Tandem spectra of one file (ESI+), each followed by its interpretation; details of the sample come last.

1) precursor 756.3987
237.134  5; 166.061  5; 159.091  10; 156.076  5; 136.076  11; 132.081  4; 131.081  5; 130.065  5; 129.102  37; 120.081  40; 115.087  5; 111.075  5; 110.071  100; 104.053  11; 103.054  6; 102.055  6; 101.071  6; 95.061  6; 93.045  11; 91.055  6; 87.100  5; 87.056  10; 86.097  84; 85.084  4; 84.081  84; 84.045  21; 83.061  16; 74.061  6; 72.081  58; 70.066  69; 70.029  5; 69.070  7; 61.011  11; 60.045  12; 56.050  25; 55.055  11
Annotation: Fragments with one fitting formula: 159.091 C10H11N2+, 156.076 C6H10N3O2+, 131.081 C5H11N2O2+, 130.065 C9H8N+, 120.081 C8H10N+, 110.071 C5H8N3+, 103.054 C8H7+, 102.055 C4H8NO2+, 101.071 C4H9N2O+, 95.061 C5H7N2+, 93.045 C5H5N2+, 91.055 C7H7+, 87.056 C3H7N2O+, 86.097 C5H12N+, 84.081 C5H10N+, 84.045 C4H6NO+, 83.061 C4H7N2+, 74.061 C3H8NO+, 72.081 C4H10N+, 70.066 C4H8N+, 69.070 C5H9+, 60.045 C2H6NO+, 56.050 C3H6N+, 55.055 C4H7+. Often a marker: 120.081 (phenylalanine immonium), 110.071 (histidine immonium), 86.097 (leucine or isoleucine immonium); isomers are possible. Elutes at 2.5 min.

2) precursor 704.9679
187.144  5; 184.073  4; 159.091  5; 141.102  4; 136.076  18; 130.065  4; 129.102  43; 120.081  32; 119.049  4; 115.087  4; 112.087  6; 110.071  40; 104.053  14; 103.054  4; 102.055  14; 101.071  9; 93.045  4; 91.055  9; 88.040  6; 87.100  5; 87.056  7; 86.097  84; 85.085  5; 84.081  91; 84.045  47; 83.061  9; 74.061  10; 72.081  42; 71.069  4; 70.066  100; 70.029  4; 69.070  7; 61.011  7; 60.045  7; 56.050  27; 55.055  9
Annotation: Fragments with one fitting formula: 159.091 C10H11N2+, 120.081 C8H10N+, 112.087 C5H10N3+, 110.071 C5H8N3+, 102.055 C4H8NO2+, 101.071 C4H9N2O+, 91.055 C7H7+, 88.040 C3H6NO2+, 87.056 C3H7N2O+, 86.097 C5H12N+, 84.081 C5H10N+, 84.045 C4H6NO+, 83.061 C4H7N2+, 74.061 C3H8NO+, 72.081 C4H10N+, 70.066 C4H8N+, 69.070 C5H9+, 60.045 C2H6NO+, 56.050 C3H6N+, 55.055 C4H7+. Often a marker: 120.081 (phenylalanine immonium), 110.071 (histidine immonium), 84.081 (lysine or pipecolate immonium); isomers are possible. Elutes at 2.6 min.

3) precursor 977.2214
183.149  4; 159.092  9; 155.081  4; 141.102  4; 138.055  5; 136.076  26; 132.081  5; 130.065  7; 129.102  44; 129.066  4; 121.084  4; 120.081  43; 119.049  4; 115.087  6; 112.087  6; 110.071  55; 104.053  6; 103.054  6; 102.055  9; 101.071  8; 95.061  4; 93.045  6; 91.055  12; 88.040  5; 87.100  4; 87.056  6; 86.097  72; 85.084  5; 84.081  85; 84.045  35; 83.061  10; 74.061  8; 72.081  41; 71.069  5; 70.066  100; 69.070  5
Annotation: Fragments with one fitting formula: 159.092 C10H11N2+, 130.065 C9H8N+, 120.081 C8H10N+, 115.087 C5H11N2O+, 112.087 C5H10N3+, 110.071 C5H8N3+, 103.054 C8H7+, 102.055 C4H8NO2+, 101.071 C4H9N2O+, 93.045 C5H5N2+, 91.055 C7H7+, 88.040 C3H6NO2+, 87.056 C3H7N2O+, 86.097 C5H12N+, 84.081 C5H10N+, 84.045 C4H6NO+, 83.061 C4H7N2+, 74.061 C3H8NO+, 72.081 C4H10N+, 70.066 C4H8N+. Often a marker: 120.081 (phenylalanine immonium), 110.071 (histidine immonium), 86.097 (leucine or isoleucine immonium); isomers are possible. Elutes at 2.6 min.

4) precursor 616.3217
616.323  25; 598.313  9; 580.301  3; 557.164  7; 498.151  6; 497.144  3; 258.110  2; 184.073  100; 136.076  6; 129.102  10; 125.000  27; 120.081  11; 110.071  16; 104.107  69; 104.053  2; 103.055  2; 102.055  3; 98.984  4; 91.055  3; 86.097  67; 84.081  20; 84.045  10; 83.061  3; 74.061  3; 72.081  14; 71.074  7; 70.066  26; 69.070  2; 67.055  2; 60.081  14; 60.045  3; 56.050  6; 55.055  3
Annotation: A weak lead: LPC 22:6;O3, C30H50NO10P, [M+H]+. Elutes at 2.6 min.
Peak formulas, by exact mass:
- 56.050: C3H6N+
- 60.081: C3H10N+
- 70.066: C4H8N+
- 72.081: C4H10N+
- 84.045: C4H6NO+
- 84.081: C5H10N+
- 86.097: C5H12N+
- 98.984: H4O4P+
- 104.107: C5H14NO+
- 120.081: C8H10N+
- 125.000: C2H6O4P+
- 136.076: C8H10NO+
- 184.073: C5H15NO4P+
- 598.313: C30H49NO9P+ (H2O lost)
- 616.323: C30H51NO10P+ precursor

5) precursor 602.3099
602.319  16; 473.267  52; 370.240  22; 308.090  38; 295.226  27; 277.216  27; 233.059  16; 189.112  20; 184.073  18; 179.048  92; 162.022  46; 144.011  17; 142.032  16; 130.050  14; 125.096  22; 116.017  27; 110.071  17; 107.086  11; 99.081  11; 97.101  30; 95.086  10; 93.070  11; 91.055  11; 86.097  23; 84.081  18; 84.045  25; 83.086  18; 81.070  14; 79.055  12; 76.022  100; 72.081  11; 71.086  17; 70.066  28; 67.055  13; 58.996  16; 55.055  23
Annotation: Likely formula C28H47N3O9S ([M+H]+, ion C28H48N3O9S+). Likely class: Carboxylic acids and derivatives. Elutes at 2.6 min.
Peak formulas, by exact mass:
- 55.055: C4H7+
- 58.996: C2H3S+
- 67.055: C5H7+
- 70.066: C4H8N+
- 71.086: C5H11+
- 72.081: C4H10N+
- 76.022: C2H6NS+
- 79.055: C6H7+
- 81.070: C6H9+
- 83.086: C6H11+
- 84.045: C4H6NO+
- 84.081: C5H10N+
- 86.097: C5H12N+
- 91.055: C7H7+
- 93.070: C7H9+
- 95.086: C7H11+
- 97.101: C7H13+
- 99.081: C6H11O+
- 107.086: C8H11+
- 110.071: C5H8N3+
- 116.017: C4H6NOS+
- 125.096: C8H13O+
- 130.050: C5H8NO3+
- 142.032: C6H8NOS+
- 144.011: C5H6NO2S+
- 189.112: C9H17O4+
- 602.319: C28H48N3O9S+ precursor

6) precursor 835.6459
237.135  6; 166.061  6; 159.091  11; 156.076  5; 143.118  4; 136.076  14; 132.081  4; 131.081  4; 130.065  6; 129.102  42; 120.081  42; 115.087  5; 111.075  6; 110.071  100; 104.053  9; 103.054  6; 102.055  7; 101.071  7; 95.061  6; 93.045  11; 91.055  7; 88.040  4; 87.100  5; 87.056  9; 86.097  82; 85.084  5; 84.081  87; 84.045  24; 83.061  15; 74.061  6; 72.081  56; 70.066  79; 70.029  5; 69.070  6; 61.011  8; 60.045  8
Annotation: Fragments with one fitting formula: 159.091 C10H11N2+, 156.076 C6H10N3O2+, 130.065 C9H8N+, 120.081 C8H10N+, 110.071 C5H8N3+, 103.054 C8H7+, 102.055 C4H8NO2+, 101.071 C4H9N2O+, 95.061 C5H7N2+, 93.045 C5H5N2+, 91.055 C7H7+, 87.056 C3H7N2O+, 86.097 C5H12N+, 84.081 C5H10N+, 84.045 C4H6NO+, 83.061 C4H7N2+, 74.061 C3H8NO+, 72.081 C4H10N+, 70.066 C4H8N+, 70.029 C3H4NO+, 69.070 C5H9+, 60.045 C2H6NO+. Often a marker: 120.081 (phenylalanine immonium), 110.071 (histidine immonium), 86.097 (leucine or isoleucine immonium); isomers are possible. Elutes at 2.6 min.

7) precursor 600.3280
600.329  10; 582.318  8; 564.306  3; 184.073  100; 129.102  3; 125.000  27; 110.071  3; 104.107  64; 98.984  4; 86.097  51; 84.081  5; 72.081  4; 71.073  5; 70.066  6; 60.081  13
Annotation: Likely formula C30H50NO9P ([M+H]+, ion C30H51NO9P+). Likely class: Glycerophospholipids. Elutes at 2.6 min.
Peak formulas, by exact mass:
- 60.081: C3H10N+
- 70.066: C4H8N+
- 84.081: C5H10N+
- 86.097: C5H12N+
- 98.984: H4O4P+
- 104.107: C5H14NO+
- 125.000: C2H6O4P+
- 184.073: C5H15NO4P+
- 582.318: C30H49NO8P+ (H2O lost)
- 600.329: C30H51NO9P+ precursor

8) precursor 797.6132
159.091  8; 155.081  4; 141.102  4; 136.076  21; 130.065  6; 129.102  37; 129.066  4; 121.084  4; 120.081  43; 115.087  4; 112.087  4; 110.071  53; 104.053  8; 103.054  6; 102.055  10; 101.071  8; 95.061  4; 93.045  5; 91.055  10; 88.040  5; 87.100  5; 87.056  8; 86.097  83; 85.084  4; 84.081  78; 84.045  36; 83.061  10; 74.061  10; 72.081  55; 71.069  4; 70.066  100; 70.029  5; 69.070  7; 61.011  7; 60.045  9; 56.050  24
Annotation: Fragments with one fitting formula: 159.091 C10H11N2+, 130.065 C9H8N+, 120.081 C8H10N+, 110.071 C5H8N3+, 103.054 C8H7+, 102.055 C4H8NO2+, 101.071 C4H9N2O+, 93.045 C5H5N2+, 91.055 C7H7+, 87.056 C3H7N2O+, 86.097 C5H12N+, 84.081 C5H10N+, 84.045 C4H6NO+, 83.061 C4H7N2+, 74.061 C3H8NO+, 72.081 C4H10N+, 70.066 C4H8N+, 70.029 C3H4NO+, 69.070 C5H9+, 60.045 C2H6NO+, 56.050 C3H6N+. Often a marker: 120.081 (phenylalanine immonium), 110.071 (histidine immonium), 84.081 (lysine or pipecolate immonium); isomers are possible. Elutes at 2.6 min.

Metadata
Organism: Golden Syrian hamster
Acquired on: Q Exactive Plus
Preparation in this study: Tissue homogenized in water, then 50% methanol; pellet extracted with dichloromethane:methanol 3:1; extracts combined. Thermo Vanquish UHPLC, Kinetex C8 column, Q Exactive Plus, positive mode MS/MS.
This injection: health: infected with Leishmania donovani; treatment: no antibiotics; method: C8 column, positive mode, Q Exactive Plus; material: liver
Project: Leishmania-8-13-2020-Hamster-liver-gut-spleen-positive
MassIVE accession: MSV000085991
